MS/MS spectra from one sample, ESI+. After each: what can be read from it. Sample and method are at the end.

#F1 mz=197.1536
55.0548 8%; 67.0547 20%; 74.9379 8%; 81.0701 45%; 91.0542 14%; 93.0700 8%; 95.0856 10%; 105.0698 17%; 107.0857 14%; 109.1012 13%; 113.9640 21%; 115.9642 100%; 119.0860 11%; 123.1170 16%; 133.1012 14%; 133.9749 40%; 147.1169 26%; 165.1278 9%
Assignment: Ion formula C12H21O2+; adduct and structure open. Eluted at 385 s.
Peak formulas, by exact mass: 55.0548 C4H7+ | 67.0547 C5H7+ | 81.0701 C6H9+ | 91.0542 C7H7+ | 93.0700 C7H9+ | 95.0856 C7H11+ | 105.0698 C8H9+ (C4H12O2 lost) | 107.0857 C8H11+ (C4H10O2 lost) | 109.1012 C8H13+ (C4H8O2 lost) | 119.0860 C9H11+ (C3H10O2 lost) | 123.1170 C9H15+ (C3H6O2 lost) | 133.1012 C10H13+ (C2H8O2 lost) | 147.1169 C11H15+ (CH6O2 lost) | 165.1278 C11H17O+ (CH4O lost)

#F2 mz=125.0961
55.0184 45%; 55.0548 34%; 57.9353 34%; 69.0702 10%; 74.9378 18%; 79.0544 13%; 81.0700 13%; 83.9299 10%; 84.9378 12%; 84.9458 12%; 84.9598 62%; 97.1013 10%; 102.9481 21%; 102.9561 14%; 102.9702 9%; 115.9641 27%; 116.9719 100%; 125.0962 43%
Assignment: Ion formula C8H13O+; adduct and structure open. Possibly formed in the source. Some main peaks are unassigned, so the spectrum may be mixed. Eluted at 385 s.

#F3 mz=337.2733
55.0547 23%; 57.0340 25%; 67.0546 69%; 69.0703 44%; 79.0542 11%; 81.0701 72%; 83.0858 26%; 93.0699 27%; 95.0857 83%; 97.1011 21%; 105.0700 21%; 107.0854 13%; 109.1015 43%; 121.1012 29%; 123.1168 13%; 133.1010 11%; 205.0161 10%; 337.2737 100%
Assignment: A weak lead: MG 18:2, C21H38O4, [M+H-H2O]+. Eluted at 387 s.
Peak formulas, by exact mass: 55.0547 C4H7+ | 57.0340 C3H5O+ | 67.0546 C5H7+ | 69.0703 C5H9+ | 79.0542 C6H7+ | 81.0701 C6H9+ | 83.0858 C6H11+ | 93.0699 C7H9+ | 95.0857 C7H11+ | 97.1011 C7H13+ | 105.0700 C8H9+ | 107.0854 C8H11+ | 109.1015 C8H13+ | 121.1012 C9H13+ | 123.1168 C9H15+ | 133.1010 C10H13+ | 337.2737 C21H37O3+ (precursor)

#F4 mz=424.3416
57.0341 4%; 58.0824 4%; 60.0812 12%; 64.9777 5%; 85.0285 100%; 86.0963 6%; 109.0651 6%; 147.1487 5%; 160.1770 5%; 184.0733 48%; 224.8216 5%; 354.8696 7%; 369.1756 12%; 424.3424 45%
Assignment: Low-mass fragments fit 147.1487 C7H19N2O+, 109.0651 C7H9O+, 86.0963 C5H12N+, 85.0285 C4H5O2+, 60.0812 C3H10N+. Eluted at 388 s.

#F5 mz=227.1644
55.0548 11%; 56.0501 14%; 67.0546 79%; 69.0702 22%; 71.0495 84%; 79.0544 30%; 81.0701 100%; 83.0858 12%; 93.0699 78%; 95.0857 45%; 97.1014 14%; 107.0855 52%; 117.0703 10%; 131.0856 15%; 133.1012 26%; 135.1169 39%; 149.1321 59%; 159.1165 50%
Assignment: Likely formula C13H22O3 ([M+H]+, ion C13H23O3+). Eluted at 388 s.
Peak formulas, by exact mass: 55.0548 C4H7+ | 67.0546 C5H7+ | 69.0702 C5H9+ | 71.0495 C4H7O+ | 79.0544 C6H7+ | 81.0701 C6H9+ | 83.0858 C6H11+ | 93.0699 C7H9+ | 95.0857 C7H11+ | 97.1014 C7H13+ | 107.0855 C8H11+ | 117.0703 C9H9+ | 131.0856 C10H11+ (C3H12O3 lost) | 133.1012 C10H13+ (C3H10O3 lost) | 135.1169 C10H15+ (C3H8O3 lost) | 149.1321 C11H17+ (C2H6O3 lost) | 159.1165 C12H15+ (CH8O3 lost)

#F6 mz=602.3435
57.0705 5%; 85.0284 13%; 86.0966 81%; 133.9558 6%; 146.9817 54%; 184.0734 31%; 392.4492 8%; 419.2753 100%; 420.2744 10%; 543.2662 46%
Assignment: A weak lead: PC 20:1;O, C28H54NO9P, [M+Na]+. Eluted at 388 s.
Peak formulas, by exact mass: 57.0705 C4H9+ | 85.0284 C4H5O2+ | 86.0966 C5H12N+ | 146.9817 C2H5NaO4P+ | 419.2753 C23H40NaO5+

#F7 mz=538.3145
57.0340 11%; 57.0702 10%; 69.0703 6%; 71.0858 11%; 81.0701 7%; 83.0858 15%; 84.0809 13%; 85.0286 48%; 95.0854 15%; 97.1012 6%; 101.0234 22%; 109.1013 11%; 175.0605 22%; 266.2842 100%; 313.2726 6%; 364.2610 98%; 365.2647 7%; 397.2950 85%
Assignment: A weak lead: PE O-20:2;O2, C25H48NO9P, [M+H]+. Eluted at 389 s.
Peak formulas, by exact mass: 57.0340 C3H5O+ | 57.0702 C4H9+ | 69.0703 C5H9+ | 71.0858 C5H11+ | 81.0701 C6H9+ | 83.0858 C6H11+ | 84.0809 C5H10N+ | 85.0286 C4H5O2+ | 95.0854 C7H11+ | 97.1012 C7H13+ | 101.0234 C4H5O3+ | 109.1013 C8H13+ | 175.0605 C7H11O5+ | 266.2842 C18H36N+ | 313.2726 C19H37O3+ | 364.2610 C18H39NO4P+ | 397.2950 C23H41O5+

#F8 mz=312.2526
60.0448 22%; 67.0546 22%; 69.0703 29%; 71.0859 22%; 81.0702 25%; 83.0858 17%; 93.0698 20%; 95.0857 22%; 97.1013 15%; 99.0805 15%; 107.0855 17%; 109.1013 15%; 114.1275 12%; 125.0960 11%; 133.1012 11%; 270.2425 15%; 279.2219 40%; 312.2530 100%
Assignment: Ion formula probably C18H34NO3+. Eluted at 390 s.
Peak formulas, by exact mass: 60.0448 C2H6NO+ | 67.0546 C5H7+ | 69.0703 C5H9+ | 71.0859 C5H11+ | 81.0702 C6H9+ | 83.0858 C6H11+ | 93.0698 C7H9+ | 95.0857 C7H11+ | 97.1013 C7H13+ | 99.0805 C6H11O+ | 107.0855 C8H11+ | 109.1013 C8H13+ | 114.1275 C7H16N+ | 125.0960 C8H13O+ | 133.1012 C10H13+ | 270.2425 C16H32NO2+ (C2H2O lost) | 312.2530 C18H34NO3+ (precursor)

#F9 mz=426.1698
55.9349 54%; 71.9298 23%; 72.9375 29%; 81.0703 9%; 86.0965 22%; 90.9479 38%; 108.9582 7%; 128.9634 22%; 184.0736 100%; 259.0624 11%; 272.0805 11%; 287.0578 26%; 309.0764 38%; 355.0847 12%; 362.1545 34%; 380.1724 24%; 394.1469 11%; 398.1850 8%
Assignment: Losses from the precursor: CH2O2 + H2O to 362.1545. Low-mass fragments fit 86.0965 C5H12N+, 81.0703 C6H9+. Eluted at 391 s.

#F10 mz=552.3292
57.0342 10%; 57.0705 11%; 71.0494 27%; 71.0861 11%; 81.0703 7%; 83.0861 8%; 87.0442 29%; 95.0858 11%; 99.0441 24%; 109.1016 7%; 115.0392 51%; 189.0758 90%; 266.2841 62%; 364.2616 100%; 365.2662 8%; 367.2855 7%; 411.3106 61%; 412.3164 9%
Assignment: Ion formula probably C26H51NO9P+. Eluted at 392 s.
Peak formulas, by exact mass: 57.0342 C3H5O+ | 57.0705 C4H9+ | 71.0494 C4H7O+ | 71.0861 C5H11+ | 81.0703 C6H9+ | 83.0861 C6H11+ | 87.0442 C4H7O2+ | 95.0858 C7H11+ | 99.0441 C5H7O2+ | 109.1016 C8H13+ | 115.0392 C5H7O3+ | 189.0758 C8H13O5+ | 266.2841 C18H36N+ | 364.2616 C18H39NO4P+ | 367.2855 C22H39O4+ | 411.3106 C24H43O5+

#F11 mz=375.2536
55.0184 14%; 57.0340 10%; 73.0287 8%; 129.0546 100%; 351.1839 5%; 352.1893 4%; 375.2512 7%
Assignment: Ion formula probably C23H35O4+. This scan alone may not settle the call. Eluted at 393 s.
Peak formulas, by exact mass: 55.0184 C3H3O+ | 57.0340 C3H5O+ | 73.0287 C3H5O2+ | 129.0546 C6H9O3+ | 375.2512 C23H35O4+ (precursor)

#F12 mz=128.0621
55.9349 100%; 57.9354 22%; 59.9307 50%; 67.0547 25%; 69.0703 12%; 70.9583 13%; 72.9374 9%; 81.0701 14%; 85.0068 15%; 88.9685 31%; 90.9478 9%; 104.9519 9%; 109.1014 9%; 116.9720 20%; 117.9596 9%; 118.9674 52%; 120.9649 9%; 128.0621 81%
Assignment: Unassigned. Eluted at 394 s.

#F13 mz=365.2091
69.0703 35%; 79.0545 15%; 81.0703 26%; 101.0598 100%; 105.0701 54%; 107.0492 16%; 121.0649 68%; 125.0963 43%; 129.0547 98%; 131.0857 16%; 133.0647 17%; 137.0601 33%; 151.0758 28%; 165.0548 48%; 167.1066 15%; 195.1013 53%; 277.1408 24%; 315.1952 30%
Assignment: Ion formula probably C22H30NaO3+. This scan alone may not settle the call. Eluted at 396 s.
Structure candidates for C22H30O3 [M+Na]+, most likely first: megestrol, CC(=O)C1(O)CCC2C3C=C(C)C4=CC(=O)CCC4(C)C3CCC21C (0.21) | something else (0.79)
Peak formulas, by exact mass: 69.0703 C5H9+ | 79.0545 C6H7+ | 81.0703 C6H9+ | 101.0598 C5H9O2+ | 105.0701 C8H9+ | 107.0492 C7H7O+ | 121.0649 C8H9O+ | 125.0963 C8H13O+ | 129.0547 C6H9O3+ | 131.0857 C10H11+ | 133.0647 C9H9O+ | 137.0601 C8H9O2+ | 151.0758 C9H11O2+ | 165.0548 C9H9O3+ | 167.1066 C10H15O2+ | 195.1013 C11H15O3+ | 315.1952 C20H27O3+ (C2H3Na lost)

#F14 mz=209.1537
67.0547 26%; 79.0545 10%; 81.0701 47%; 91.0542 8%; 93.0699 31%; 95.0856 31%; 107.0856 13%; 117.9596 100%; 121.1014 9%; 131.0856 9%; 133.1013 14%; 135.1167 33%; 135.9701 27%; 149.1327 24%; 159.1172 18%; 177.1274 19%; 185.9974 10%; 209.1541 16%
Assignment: Ion formula probably C13H21O2+. Eluted at 396 s.
Peak formulas, by exact mass: 67.0547 C5H7+ | 79.0545 C6H7+ | 81.0701 C6H9+ | 91.0542 C7H7+ | 93.0699 C7H9+ | 95.0856 C7H11+ | 107.0856 C8H11+ | 121.1014 C9H13+ (C4H8O2 lost) | 131.0856 C10H11+ (C3H10O2 lost) | 133.1013 C10H13+ (C3H8O2 lost) | 135.1167 C10H15+ (C3H6O2 lost) | 149.1327 C11H17+ (C2H4O2 lost) | 159.1172 C12H15+ (CH6O2 lost) | 177.1274 C12H17O+ (CH4O lost) | 209.1541 C13H21O2+ (precursor)

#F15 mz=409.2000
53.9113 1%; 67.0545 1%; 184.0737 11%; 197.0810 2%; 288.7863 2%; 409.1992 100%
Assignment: Low-mass fragments fit 67.0545 C5H7+. Ranked ion formulas (unconfirmed): C25H29O5+, score 0.29. Eluted at 396 s.

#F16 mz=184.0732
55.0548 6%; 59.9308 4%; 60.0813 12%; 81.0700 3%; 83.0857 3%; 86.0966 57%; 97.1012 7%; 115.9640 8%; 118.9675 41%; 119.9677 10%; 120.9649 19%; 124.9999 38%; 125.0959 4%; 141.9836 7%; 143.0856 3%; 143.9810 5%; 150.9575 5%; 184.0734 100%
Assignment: [M]+ of C5H15NO4P: Phosphocholine, C[N+](C)(C)CCOP(=O)([O-])O. This scan alone may not settle the call. Eluted at 398 s.
Structure candidates for C5H14NO4P [M]+, most likely first: Phosphocholine, C[N+](C)(C)CCOP(=O)([O-])O (0.90) | something else (0.10)
Peak formulas, by exact mass: 55.0548 C4H7+ | 60.0813 C3H10N+ protonated trimethylamine | 86.0966 C5H12N+ (H3PO4 lost) | 124.9999 C2H6O4P+ (C3H9N lost) | 184.0734 C5H15NO4P+ (precursor)

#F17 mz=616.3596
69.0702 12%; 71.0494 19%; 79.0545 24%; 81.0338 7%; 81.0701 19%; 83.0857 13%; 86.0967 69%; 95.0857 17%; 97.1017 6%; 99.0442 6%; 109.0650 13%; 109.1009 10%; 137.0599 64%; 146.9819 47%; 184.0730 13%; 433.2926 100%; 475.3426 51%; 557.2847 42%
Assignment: Ion formula C29H56NNaO9P+; adduct and structure open. Likely class: Glycerophospholipids. This scan alone may not settle the call. Eluted at 398 s.
Peak formulas, by exact mass: 69.0702 C5H9+ | 71.0494 C4H7O+ | 79.0545 C6H7+ | 81.0338 C5H5O+ | 81.0701 C6H9+ | 83.0857 C6H11+ | 86.0967 C5H12N+ | 95.0857 C7H11+ | 97.1017 C7H13+ | 99.0442 C5H7O2+ | 109.0650 C7H9O+ | 109.1009 C8H13+ | 137.0599 C8H9O2+ | 146.9819 C2H5NaO4P+ | 433.2926 C24H42NaO5+ | 557.2847 C26H47NaO9P+ (C3H9N lost)

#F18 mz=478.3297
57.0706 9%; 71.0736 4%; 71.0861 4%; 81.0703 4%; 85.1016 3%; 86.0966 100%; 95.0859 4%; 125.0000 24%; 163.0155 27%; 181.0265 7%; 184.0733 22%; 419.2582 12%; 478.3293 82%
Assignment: A weak lead: LPC 16:0, C24H50NO7P, [M+H-H2O]+. Eluted at 398 s.
Peak formulas, by exact mass: 57.0706 C4H9+ | 71.0861 C5H11+ | 86.0966 C5H12N+ | 95.0859 C7H11+ | 125.0000 C2H6O4P+ | 163.0155 C5H8O4P+ | 181.0265 C5H10O5P+ | 184.0733 C5H15NO4P+ | 478.3293 C24H49NO6P+ (precursor)

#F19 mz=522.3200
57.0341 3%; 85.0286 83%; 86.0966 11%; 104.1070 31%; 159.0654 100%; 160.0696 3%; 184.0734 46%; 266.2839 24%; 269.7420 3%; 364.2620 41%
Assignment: A weak lead: PE O-20:2;O, C25H48NO8P, [M+H]+. Eluted at 400 s.
Peak formulas, by exact mass: 85.0286 C4H5O2+ | 86.0966 C5H12N+ | 104.1070 C5H14NO+ | 159.0654 C7H11O4+ | 184.0734 C5H15NO4P+ | 266.2839 C18H36N+ | 364.2620 C18H39NO4P+

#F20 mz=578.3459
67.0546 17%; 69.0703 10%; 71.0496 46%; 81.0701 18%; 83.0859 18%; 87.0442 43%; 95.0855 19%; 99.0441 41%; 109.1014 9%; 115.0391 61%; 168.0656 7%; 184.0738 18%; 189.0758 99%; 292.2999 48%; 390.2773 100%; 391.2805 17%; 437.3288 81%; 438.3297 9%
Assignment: Ion formula probably C28H53NO9P+. Eluted at 400 s.
Peak formulas, by exact mass: 67.0546 C5H7+ | 69.0703 C5H9+ | 71.0496 C4H7O+ | 81.0701 C6H9+ | 83.0859 C6H11+ | 87.0442 C4H7O2+ | 95.0855 C7H11+ | 99.0441 C5H7O2+ | 109.1014 C8H13+ | 115.0391 C5H7O3+ | 168.0656 C8H10NO3+ | 184.0738 C5H15NO4P+ | 189.0758 C8H13O5+ | 292.2999 C20H38N+ | 390.2773 C20H41NO4P+

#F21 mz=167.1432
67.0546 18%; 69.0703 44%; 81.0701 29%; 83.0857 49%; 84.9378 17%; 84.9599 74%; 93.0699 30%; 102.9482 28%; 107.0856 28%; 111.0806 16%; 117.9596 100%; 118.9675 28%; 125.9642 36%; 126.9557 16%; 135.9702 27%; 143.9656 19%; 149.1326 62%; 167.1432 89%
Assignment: Ion formula C11H19O+; adduct and structure open. Eluted at 401 s.

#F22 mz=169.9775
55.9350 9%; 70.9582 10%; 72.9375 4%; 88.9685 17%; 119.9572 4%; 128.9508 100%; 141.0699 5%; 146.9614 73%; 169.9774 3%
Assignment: Reads as inorganic or metal-containing ion. Eluted at 403 s.

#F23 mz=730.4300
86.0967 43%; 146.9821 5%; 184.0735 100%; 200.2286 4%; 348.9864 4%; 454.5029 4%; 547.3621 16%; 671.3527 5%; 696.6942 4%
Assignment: Ion formula probably C35H66NNaO11P+. Likely class: Glycerophospholipids. Eluted at 404 s.
Peak formulas, by exact mass: 86.0967 C5H12N+ | 146.9821 C2H5NaO4P+ | 671.3527 C32H57NaO11P+ (C3H9N lost)

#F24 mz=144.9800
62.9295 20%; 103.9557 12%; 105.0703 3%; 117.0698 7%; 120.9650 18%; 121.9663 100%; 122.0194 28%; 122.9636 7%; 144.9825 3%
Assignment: Reads as inorganic or metal-containing ion. Eluted at 404 s.

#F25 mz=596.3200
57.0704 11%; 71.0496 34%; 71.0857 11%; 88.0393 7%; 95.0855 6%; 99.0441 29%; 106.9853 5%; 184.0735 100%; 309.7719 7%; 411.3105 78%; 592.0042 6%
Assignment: A weak lead: PS 21:1;O, C27H50NO11P, [M+H]+. Eluted at 405 s.
Peak formulas, by exact mass: 57.0704 C4H9+ | 71.0496 C4H7O+ | 71.0857 C5H11+ | 88.0393 C3H6NO2+ | 95.0855 C7H11+ | 99.0441 C5H7O2+ | 184.0735 C5H15NO4P+ | 411.3105 C24H43O5+

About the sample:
Organism or sample type: Mus musculus
Mass spectrometer: Q Exactive
Material: kidney
Method: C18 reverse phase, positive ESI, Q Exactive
Sex: female
Extract: methanol-water (1:1)
Title: ABX 3D Mouse Plates 17-21
MassIVE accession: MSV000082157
